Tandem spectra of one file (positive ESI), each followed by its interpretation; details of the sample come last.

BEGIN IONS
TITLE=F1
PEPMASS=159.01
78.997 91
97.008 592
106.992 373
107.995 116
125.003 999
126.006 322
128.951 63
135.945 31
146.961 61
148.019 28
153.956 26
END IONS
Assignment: Reads as calcium adduct ion (CaC6H5N3+). Confidence 0.62. Elutes at 350 s.

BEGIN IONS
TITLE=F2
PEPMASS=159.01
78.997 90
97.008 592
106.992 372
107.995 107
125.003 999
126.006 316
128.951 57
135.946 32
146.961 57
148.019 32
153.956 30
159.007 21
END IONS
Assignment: Reads as calcium adduct ion (CaC6H5N3+). Confidence 0.62. Elutes at 356 s.

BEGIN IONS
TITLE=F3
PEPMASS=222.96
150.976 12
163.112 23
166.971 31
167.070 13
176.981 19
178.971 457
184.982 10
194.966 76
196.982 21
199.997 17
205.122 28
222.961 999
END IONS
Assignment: Reads as inorganic or metal-containing ion. Confidence 0.80. Elutes at 358 s.

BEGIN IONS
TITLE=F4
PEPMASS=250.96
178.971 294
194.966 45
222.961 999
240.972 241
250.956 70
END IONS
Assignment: Reads as inorganic or metal-containing ion. Confidence 0.80. Elutes at 358 s.

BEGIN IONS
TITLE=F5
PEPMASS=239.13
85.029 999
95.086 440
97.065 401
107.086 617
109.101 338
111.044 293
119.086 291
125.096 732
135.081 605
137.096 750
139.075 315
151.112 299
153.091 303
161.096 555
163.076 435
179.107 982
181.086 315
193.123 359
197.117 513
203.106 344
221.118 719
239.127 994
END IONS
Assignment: Fragments with one fitting formula: 109.101 C8H13+, 107.086 C8H11+, 95.086 C7H11+. No confident formula. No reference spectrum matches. Elutes at 359 s.

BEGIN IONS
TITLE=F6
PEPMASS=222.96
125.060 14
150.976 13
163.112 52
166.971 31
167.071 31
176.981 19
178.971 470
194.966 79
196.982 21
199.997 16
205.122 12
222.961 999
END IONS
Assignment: Reads as inorganic or metal-containing ion. Confidence 0.80. Elutes at 364 s.

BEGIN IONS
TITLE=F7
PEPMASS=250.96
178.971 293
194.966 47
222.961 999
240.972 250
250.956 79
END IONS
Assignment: Reads as inorganic or metal-containing ion. Confidence 0.80. Elutes at 364 s.

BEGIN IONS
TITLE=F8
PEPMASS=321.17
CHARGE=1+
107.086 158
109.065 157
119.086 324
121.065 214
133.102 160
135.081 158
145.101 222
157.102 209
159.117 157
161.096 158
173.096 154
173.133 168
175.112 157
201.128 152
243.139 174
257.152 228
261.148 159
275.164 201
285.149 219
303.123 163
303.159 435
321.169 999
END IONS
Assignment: Fragments with one fitting formula: 145.101 C11H13+, 121.065 C8H9O+, 119.086 C9H11+. No confident formula. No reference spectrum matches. Elutes at 366 s.

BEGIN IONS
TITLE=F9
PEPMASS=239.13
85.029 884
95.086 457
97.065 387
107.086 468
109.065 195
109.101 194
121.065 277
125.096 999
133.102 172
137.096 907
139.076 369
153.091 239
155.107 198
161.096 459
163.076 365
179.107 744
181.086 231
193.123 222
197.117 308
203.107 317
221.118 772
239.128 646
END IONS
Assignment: Fragments with one fitting formula: 155.107 C9H15O2+, 107.086 C8H11+, 95.086 C7H11+. No confident formula. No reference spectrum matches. Elutes at 369 s.

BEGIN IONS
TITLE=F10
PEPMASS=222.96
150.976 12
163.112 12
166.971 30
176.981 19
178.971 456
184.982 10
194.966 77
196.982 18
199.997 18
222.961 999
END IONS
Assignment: Reads as inorganic or metal-containing ion. Confidence 0.80. Elutes at 370 s.

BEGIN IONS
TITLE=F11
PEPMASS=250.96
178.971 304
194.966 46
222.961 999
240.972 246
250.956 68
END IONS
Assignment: Reads as inorganic or metal-containing ion. Confidence 0.80. Elutes at 370 s.

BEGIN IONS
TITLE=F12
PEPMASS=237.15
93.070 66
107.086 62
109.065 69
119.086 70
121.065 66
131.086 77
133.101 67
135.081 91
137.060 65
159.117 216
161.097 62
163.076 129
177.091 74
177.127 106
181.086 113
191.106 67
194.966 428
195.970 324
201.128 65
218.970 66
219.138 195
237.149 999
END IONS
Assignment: Fragments with one fitting formula: 159.117 C12H15+, 135.081 C9H11O+, 131.086 C10H11+. No confident formula. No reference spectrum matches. Elutes at 375 s.

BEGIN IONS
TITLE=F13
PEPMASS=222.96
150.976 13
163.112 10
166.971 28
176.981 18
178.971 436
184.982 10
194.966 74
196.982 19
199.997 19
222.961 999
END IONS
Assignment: Reads as inorganic or metal-containing ion. Confidence 0.80. Elutes at 376 s.

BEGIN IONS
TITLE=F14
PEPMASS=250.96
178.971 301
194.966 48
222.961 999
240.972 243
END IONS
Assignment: Reads as inorganic or metal-containing ion. Confidence 0.80. Elutes at 376 s.

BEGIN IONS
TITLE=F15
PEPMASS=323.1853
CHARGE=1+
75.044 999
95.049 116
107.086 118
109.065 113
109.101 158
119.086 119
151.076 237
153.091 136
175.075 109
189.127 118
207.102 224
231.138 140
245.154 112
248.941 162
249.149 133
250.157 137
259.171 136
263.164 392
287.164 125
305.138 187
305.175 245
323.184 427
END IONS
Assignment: Fragments with one fitting formula: 119.086 C9H11+, 109.101 C8H13+, 75.044 C3H7O2+. No confident formula. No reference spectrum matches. Elutes at 382 s.

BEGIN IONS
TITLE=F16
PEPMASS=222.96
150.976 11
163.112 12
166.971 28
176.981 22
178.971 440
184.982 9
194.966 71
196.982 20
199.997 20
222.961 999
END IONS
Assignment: Reads as inorganic or metal-containing ion. Confidence 0.80. Elutes at 382 s.

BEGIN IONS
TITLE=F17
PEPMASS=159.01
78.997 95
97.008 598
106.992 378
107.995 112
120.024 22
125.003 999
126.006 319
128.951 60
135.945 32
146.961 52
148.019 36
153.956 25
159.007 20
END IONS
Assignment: Reads as calcium adduct ion (CaC6H5N3+). Confidence 0.62. Elutes at 386 s.

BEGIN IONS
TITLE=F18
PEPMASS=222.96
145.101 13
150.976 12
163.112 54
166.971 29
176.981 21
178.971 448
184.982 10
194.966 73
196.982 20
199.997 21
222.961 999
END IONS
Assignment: Reads as inorganic or metal-containing ion. Confidence 0.80. Elutes at 388 s.

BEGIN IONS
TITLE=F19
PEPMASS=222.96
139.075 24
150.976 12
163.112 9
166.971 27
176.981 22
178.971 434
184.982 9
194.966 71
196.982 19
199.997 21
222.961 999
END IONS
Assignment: Reads as inorganic or metal-containing ion. Confidence 0.80. Elutes at 394 s.

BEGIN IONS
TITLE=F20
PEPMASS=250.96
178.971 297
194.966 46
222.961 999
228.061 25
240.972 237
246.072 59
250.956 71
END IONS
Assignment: Reads as inorganic or metal-containing ion. Confidence 0.80. Elutes at 394 s.

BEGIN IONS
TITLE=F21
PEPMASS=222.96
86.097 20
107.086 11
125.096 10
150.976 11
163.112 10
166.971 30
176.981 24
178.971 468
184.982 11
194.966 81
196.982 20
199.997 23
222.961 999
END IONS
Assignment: Reads as inorganic or metal-containing ion. Confidence 0.80. Elutes at 400 s.

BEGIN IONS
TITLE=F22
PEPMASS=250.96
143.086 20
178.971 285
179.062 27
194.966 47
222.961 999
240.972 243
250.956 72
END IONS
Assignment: Reads as inorganic or metal-containing ion. Confidence 0.80. Elutes at 400 s.

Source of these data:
Organism listed for the study: Pseudonitzschia
Mass spectrometer: Q-Exactive
Study design: Untargeted metabolomics of dissolved organic matter from cultures of five Pseudo-nitzschia species and from coastal seawater samples. Cultures were sampled as filtered (DOM) or unfiltered material, alongside culture medium and procedure blanks.
Material: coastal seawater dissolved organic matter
Setting: coastal seawater site
Extract: unfiltered
Project: Pseudonitzschia Metabolomes
MassIVE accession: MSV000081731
